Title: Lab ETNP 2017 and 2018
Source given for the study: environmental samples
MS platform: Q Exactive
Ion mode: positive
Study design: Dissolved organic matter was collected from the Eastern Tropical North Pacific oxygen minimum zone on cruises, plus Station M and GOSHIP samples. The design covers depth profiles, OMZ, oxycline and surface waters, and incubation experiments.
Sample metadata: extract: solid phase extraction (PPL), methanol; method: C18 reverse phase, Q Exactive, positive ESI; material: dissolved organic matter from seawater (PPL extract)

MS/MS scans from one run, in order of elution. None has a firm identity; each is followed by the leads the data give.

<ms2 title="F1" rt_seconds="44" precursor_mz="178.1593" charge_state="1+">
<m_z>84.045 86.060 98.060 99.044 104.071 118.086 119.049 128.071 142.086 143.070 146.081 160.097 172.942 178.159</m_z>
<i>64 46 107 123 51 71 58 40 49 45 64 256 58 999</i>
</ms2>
Tentative composition C12H20N+. This spectrum alone may not be enough to confirm it.

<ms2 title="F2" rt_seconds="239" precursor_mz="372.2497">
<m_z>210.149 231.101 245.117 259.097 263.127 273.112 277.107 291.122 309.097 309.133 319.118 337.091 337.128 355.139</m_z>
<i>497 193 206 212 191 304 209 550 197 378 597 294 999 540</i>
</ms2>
The ion is C18H34N3O5+. A better scan would help confirm this. Some main peaks are unassigned, so the spectrum may be mixed.

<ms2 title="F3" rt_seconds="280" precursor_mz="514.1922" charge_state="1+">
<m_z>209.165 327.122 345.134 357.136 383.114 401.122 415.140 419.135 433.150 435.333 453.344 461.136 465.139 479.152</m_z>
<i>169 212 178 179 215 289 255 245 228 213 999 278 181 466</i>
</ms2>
Assigned ions: 415.140 C22H23O8+, 401.122 C21H21O8+. Tentative composition C23H32NO12+.
